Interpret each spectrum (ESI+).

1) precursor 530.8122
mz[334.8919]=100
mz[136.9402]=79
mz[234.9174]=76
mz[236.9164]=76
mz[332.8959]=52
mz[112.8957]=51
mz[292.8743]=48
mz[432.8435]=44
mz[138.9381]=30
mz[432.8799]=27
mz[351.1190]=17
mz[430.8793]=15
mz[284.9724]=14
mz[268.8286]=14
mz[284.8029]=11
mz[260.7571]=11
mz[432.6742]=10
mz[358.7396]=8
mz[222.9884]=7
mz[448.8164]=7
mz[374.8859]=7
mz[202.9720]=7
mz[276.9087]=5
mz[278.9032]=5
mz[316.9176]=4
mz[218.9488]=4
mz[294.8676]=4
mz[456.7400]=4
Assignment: Reads as inorganic or metal-containing ion. Retention time: 25 s.

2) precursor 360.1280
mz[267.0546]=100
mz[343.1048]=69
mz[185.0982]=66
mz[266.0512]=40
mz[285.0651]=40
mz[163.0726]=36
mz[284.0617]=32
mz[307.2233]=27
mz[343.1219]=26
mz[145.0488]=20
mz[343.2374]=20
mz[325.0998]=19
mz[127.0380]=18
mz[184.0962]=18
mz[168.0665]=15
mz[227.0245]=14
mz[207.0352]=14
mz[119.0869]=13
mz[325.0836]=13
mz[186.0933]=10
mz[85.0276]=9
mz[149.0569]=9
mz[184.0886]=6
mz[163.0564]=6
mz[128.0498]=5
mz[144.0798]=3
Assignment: Mass differences fit C6H8O6 to 184.0962. By mass alone: 168.0665 C8H10NO3+, 128.0498 C9H6N+, 119.0869 C9H11+. No confident formula. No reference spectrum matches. Retention time: 29 s.

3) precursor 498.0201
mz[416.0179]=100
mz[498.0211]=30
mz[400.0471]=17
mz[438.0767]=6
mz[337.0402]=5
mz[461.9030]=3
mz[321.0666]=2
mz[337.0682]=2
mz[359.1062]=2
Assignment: Mass differences fit H3PO4 to 400.0471. Formula candidates: C12H20NO16S2+ 0.08. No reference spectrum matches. Retention time: 30 s.

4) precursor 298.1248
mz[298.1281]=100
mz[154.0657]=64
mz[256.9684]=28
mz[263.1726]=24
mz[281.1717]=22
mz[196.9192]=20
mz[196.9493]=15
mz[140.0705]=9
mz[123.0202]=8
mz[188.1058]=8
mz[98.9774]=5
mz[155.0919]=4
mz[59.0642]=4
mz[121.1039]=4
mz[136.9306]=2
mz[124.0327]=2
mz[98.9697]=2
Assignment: [M+H]+ of C18H19NOS; best candidate, uncertain: Duloxetine, CNCCC(Oc1cccc2ccccc12)c1cccs1. Retention time: 33 s.

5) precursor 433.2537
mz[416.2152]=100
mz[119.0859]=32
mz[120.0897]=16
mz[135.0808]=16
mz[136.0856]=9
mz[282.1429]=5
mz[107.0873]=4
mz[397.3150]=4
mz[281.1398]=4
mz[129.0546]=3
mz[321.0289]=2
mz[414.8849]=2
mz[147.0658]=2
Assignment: By mass alone: 119.0859 C9H11+. Formula candidates: C20H37N2O8+ 0.21. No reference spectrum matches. Retention time: 44 s.

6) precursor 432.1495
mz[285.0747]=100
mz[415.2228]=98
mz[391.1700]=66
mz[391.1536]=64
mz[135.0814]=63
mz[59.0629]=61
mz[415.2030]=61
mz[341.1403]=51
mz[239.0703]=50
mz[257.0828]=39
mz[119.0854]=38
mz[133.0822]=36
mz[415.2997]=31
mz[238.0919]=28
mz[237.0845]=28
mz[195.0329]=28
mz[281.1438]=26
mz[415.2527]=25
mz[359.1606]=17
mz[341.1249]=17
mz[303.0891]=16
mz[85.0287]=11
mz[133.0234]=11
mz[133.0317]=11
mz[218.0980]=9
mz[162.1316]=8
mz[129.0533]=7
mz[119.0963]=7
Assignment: By mass alone: 135.0814 C9H11O+, 119.0854 C9H11+, 85.0287 C4H5O2+. No confident formula. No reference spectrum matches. Retention time: 54 s.

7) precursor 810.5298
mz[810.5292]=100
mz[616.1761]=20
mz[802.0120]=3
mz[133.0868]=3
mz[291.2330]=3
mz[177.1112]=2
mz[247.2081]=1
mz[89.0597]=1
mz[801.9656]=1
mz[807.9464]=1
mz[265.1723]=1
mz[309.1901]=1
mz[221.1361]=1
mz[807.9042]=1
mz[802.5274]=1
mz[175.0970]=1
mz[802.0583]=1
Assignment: By mass alone: 133.0868 C6H13O3+, 89.0597 C4H9O2+. No confident formula. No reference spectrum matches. Retention time: 56 s.

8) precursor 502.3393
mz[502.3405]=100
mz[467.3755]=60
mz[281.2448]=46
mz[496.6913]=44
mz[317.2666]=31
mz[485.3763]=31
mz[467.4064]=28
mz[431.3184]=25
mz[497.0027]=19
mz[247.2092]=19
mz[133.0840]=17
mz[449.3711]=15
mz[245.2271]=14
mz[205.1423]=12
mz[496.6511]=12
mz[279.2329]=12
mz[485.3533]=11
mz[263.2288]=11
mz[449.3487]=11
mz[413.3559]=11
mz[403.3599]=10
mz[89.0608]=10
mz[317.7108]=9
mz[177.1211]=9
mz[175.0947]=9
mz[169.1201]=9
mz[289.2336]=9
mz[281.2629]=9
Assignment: Tentative composition C23H52NO8S+. This spectrum alone may not be enough to confirm it. Retention time: 62 s.

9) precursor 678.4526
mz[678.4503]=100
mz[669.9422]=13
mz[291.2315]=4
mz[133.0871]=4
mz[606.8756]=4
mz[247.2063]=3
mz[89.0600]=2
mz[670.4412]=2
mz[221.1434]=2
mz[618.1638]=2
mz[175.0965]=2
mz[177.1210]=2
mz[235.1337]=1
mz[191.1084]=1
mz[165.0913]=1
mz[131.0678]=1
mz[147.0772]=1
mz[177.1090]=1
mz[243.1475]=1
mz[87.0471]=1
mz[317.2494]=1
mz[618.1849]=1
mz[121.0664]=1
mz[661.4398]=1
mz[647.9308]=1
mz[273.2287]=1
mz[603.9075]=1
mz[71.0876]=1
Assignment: By mass alone: 133.0871 C6H13O3+, 89.0600 C4H9O2+. Commonly read as 133.0871 (polyethylene glycol unit), 89.0600 (polyethylene glycol unit), though other structures fit. No confident formula. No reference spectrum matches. Retention time: 63 s.

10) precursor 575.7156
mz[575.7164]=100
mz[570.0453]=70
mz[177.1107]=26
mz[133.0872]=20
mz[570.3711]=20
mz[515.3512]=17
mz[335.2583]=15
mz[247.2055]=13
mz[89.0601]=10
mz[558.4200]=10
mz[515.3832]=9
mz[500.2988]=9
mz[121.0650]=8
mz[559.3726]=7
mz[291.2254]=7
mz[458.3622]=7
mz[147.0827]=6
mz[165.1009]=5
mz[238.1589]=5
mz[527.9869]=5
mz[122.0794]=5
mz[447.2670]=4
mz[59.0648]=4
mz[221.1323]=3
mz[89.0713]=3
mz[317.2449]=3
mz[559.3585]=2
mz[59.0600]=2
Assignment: By mass alone: 133.0872 C6H13O3+, 89.0601 C4H9O2+. Commonly read as 133.0872 (polyethylene glycol unit), though other structures fit. No confident formula. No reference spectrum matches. Retention time: 65 s.

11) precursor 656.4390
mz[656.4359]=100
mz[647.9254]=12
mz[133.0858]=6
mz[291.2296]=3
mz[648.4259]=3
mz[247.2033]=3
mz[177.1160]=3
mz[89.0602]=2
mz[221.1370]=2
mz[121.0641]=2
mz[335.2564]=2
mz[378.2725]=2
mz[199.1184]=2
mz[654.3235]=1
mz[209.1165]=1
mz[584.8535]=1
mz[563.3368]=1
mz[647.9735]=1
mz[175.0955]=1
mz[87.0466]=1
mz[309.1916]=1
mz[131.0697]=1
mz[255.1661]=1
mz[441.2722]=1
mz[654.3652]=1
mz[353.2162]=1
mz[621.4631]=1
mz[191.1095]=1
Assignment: By mass alone: 89.0602 C4H9O2+. Commonly read as 89.0602 (polyethylene glycol unit), though other structures fit. No confident formula. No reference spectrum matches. Retention time: 71 s.

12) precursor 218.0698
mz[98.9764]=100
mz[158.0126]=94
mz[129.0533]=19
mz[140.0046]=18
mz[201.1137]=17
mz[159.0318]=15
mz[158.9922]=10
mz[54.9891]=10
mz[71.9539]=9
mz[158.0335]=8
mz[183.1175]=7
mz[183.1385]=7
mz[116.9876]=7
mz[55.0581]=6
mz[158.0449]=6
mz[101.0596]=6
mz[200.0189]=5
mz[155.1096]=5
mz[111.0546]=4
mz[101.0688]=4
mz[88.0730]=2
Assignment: Reads as calcium adduct ion (CaC7H16NO4+). Retention time: 77 s.

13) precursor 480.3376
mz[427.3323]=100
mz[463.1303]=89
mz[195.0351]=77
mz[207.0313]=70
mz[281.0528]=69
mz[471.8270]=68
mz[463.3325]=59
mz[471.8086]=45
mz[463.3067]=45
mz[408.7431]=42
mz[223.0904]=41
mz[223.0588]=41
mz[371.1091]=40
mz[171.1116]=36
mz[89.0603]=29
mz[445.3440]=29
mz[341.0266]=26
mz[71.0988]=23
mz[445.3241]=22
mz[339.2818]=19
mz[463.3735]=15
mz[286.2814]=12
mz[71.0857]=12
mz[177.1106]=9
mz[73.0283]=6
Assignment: By mass alone: 89.0603 C4H9O2+, 73.0283 C3H5O2+, 71.0857 C5H11+. Commonly read as 89.0603 (polyethylene glycol unit), though other structures fit. No confident formula. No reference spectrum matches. Retention time: 78 s.

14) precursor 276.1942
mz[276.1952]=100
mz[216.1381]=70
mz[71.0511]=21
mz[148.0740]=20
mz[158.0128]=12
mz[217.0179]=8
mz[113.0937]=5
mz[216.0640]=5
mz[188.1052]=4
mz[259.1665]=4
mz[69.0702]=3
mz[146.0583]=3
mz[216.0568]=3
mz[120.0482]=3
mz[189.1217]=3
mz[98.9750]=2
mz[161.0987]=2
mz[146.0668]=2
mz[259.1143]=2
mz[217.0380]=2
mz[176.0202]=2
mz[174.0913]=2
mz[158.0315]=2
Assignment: Formula candidates: C17H26NO2+ 0.09. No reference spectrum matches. Retention time: 80 s.

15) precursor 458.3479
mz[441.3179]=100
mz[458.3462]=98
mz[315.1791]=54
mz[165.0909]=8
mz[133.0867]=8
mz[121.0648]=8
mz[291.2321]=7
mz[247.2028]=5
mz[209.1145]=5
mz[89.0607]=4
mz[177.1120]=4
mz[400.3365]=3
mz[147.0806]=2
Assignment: Ion C25H48NO6+, likely [M+NH4]+ of C25H44O6; structure open. Retention time: 93 s.

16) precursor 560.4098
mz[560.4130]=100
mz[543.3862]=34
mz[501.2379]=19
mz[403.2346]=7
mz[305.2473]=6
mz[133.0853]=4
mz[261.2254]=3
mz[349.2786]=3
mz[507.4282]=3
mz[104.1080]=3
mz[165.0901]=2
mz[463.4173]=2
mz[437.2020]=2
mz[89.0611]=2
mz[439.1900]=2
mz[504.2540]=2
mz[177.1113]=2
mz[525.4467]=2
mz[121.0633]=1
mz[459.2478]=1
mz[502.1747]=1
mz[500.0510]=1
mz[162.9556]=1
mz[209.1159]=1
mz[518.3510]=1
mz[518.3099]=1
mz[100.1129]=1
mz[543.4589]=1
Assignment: Mass differences fit NH3 to 543.3862. By mass alone: 104.1080 C5H14NO+, 89.0611 C4H9O2+. No confident formula. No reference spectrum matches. Retention time: 104 s.

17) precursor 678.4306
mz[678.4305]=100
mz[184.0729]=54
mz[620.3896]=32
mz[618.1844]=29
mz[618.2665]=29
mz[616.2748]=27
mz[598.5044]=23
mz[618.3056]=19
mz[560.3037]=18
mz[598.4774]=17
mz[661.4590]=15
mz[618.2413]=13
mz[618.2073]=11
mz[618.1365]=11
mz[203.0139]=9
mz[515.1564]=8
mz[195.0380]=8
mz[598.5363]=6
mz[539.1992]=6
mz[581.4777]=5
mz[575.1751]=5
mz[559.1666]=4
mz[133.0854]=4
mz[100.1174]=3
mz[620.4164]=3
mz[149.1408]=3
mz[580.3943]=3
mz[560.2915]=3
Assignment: Mass differences fit SO3 to 598.4774. By mass alone: 149.1408 C5H17N4O+. No confident formula. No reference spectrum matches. Retention time: 110 s.

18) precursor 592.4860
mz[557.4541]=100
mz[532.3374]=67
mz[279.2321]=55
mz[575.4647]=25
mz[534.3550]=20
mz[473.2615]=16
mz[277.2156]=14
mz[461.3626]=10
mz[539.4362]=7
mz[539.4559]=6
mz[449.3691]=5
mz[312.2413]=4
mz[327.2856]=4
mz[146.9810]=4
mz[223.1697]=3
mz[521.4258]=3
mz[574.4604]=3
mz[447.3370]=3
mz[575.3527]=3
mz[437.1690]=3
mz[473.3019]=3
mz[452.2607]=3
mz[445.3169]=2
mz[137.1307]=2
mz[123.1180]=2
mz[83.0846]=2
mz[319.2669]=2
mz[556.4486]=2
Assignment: Mass differences fit NH3 to 575.4647, H2O + NH3 to 557.4541. No confident formula. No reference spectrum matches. Retention time: 114 s.

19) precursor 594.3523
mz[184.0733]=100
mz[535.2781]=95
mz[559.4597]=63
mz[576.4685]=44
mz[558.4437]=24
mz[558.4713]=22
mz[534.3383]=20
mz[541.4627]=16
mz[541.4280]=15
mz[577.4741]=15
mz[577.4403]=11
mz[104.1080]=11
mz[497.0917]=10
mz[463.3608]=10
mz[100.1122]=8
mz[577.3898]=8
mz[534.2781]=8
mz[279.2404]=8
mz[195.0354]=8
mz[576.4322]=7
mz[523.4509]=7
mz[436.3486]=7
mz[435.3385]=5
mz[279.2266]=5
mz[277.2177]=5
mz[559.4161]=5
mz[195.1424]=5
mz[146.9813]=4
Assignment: Tentative composition C30H54NNaO7P+. Retention time: 117 s.
Fragment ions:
535.2781 C27H45NaO7P+ loss of C3H9N
277.2177 C18H29O2+
146.9813 C2H5NaO4P+
104.1080 C5H14NO+
100.1122 C6H14N+

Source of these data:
Organism or sample type: Homo sapiens
Method: positive mode QTOF
Clinical group: bipolar disorder (type I)
Material: fasted plasma
Data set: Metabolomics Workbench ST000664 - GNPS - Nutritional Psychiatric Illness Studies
